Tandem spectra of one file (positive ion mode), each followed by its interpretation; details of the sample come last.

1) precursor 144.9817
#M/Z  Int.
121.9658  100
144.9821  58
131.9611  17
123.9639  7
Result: Reads as inorganic or metal-containing ion. RT 10.6 min.

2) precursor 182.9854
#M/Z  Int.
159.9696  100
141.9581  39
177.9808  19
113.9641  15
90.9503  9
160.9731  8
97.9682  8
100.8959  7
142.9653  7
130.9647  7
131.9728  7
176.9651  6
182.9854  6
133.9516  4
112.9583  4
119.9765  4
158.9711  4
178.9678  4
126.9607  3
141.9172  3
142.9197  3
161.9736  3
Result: Reads as inorganic or metal-containing ion. RT 10.5 min.

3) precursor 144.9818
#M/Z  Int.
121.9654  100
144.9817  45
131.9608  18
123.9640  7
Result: Reads as inorganic or metal-containing ion. RT 10.6 min.

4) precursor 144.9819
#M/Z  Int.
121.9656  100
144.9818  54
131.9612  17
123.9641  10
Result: Reads as inorganic or metal-containing ion. RT 10.6 min.

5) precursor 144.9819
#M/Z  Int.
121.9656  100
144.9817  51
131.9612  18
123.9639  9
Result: Reads as inorganic or metal-containing ion. RT 10.5 min.

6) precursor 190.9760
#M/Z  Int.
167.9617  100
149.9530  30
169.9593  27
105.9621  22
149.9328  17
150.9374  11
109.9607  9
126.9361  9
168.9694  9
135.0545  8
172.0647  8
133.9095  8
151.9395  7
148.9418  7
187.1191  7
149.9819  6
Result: Reads as inorganic or metal-containing ion. This scan alone may not settle the call. RT 10.6 min.

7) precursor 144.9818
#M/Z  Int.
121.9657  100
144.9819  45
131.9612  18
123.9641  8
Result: Reads as inorganic or metal-containing ion. RT 10.5 min.

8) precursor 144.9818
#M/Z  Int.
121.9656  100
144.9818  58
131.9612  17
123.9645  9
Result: Reads as inorganic or metal-containing ion. RT 10.5 min.

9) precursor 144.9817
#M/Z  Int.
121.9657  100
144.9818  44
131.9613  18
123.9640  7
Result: Reads as inorganic or metal-containing ion. RT 10.5 min.

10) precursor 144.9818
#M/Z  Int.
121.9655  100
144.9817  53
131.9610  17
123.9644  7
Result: Reads as inorganic or metal-containing ion. RT 10.5 min.

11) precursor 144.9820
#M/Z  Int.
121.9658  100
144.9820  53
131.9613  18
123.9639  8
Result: Reads as inorganic or metal-containing ion. RT 10.5 min.

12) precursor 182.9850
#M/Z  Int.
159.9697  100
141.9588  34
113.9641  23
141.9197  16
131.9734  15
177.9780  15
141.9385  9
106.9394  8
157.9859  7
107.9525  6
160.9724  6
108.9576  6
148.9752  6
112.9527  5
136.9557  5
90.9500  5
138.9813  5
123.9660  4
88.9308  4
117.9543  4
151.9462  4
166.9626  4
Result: Reads as inorganic or metal-containing ion. RT 10.6 min.

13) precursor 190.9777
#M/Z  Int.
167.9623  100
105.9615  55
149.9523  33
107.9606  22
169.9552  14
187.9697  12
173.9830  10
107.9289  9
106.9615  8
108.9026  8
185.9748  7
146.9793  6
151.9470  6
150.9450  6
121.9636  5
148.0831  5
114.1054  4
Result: Reads as inorganic or metal-containing ion. RT 10.5 min.

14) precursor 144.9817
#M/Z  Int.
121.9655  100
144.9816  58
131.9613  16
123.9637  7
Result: Reads as inorganic or metal-containing ion. RT 10.6 min.

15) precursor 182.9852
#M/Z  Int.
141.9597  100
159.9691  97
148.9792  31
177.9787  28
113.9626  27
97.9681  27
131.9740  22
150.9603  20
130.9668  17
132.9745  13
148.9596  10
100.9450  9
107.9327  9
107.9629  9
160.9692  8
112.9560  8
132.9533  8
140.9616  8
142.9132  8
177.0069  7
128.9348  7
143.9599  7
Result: Reads as inorganic or metal-containing ion. RT 10.5 min.

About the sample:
Instrument: maXis 4G
Run type: pooled QC
Project: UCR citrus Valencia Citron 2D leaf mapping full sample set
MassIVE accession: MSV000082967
